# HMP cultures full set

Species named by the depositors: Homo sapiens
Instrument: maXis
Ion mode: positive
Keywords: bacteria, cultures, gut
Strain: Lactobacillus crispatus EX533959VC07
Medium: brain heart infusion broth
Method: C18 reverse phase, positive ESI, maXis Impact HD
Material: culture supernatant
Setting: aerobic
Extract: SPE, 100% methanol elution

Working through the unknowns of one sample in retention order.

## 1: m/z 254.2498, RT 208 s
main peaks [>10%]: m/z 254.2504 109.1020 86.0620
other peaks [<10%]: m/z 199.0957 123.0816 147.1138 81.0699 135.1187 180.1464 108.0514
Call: Assigned ions: 123.0816 C8H11O+, 109.1020 C8H13+. Tentative composition C16H32NO+.

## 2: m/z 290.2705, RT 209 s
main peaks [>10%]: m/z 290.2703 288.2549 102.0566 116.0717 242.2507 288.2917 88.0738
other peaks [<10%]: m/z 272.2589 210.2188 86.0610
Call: Main product ions: 272.2589 C16H34NO2+, 116.0717 C5H10NO2+, 86.0610 C4H8NO+. Tentative composition C16H36NO3+.

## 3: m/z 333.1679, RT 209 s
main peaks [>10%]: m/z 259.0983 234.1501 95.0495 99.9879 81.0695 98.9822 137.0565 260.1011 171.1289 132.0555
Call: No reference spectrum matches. No formula scored well. Low-mass fragments fit 132.0555 C7H6N3+.

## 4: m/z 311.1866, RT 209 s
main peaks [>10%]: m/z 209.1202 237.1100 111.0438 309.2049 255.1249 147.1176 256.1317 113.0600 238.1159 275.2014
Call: Tentative composition C17H27O5+. This scan alone may not settle the call. Much of the strong signal is not assigned to this ion.

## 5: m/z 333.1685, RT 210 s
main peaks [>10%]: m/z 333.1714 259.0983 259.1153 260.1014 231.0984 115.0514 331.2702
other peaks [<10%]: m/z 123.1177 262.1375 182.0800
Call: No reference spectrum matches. No formula scored well. Low-mass fragments fit 123.1177 C9H15+.

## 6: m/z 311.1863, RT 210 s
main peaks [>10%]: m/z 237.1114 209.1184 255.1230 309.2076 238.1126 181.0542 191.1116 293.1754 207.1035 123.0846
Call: Peaks explained: 293.1754 C17H25O4+, 255.1230 C13H19O5+, 237.1114 C13H17O4+, 209.1184 C12H17O3+, 207.1035 C12H15O3+. Tentative composition C17H27O5+. (p = 0.84)

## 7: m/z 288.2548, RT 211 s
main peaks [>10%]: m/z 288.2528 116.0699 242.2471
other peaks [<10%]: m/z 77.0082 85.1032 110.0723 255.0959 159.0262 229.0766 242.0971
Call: Tentative composition C16H34NO3+.

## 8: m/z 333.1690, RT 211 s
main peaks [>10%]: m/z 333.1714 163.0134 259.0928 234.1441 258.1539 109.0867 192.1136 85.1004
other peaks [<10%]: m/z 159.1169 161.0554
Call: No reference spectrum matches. No formula scored well. Low-mass fragments fit 159.1169 C12H15+, 85.1004 C6H13+.

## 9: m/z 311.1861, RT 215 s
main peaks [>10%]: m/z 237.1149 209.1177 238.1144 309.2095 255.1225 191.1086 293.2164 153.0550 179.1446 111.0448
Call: Assigned ions: 255.1225 C13H19O5+, 209.1177 C12H17O3+. Tentative composition C17H27O5+. Much of the strong signal is not assigned to this ion.

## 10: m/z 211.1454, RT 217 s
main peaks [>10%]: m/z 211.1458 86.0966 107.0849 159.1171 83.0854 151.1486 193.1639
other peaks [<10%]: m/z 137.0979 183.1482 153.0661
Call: Fragments: 153.0661 C7H9N2O2+, 107.0849 C8H11+, 86.0966 C5H12N+, 83.0854 C6H11+. Tentatively Cyclo(proline-leucine), CC(C)CC1NC(=O)C2CCCN2C1=O or a related isomer (C11H18N2O2, [M+H]+).

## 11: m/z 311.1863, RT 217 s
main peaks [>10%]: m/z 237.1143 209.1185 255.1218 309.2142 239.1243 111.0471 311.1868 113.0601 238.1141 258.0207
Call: Tentative composition C17H27O5+. (p = 0.68)

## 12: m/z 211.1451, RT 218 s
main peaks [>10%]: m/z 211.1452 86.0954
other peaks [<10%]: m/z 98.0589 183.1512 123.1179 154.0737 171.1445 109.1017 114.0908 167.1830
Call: Ion formula C11H19N2O2+; adduct and structure open. This scan alone may not settle the call.

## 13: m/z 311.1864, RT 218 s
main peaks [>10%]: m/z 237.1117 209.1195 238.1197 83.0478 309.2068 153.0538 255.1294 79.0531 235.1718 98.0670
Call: Tentative composition C17H27O5+. This scan alone may not settle the call.

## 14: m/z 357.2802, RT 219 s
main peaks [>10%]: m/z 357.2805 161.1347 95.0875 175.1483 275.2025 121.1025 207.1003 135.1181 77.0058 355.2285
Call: Fragments: 275.2025 C18H27O2+, 175.1483 C13H19+. Tentative composition C24H37O2+.

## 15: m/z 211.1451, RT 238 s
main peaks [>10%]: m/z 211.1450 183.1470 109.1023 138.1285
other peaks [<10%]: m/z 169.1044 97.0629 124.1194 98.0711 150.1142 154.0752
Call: Peaks explained: 138.1285 C9H16N+, 109.1023 C8H13+. Tentative composition C11H19N2O2+.
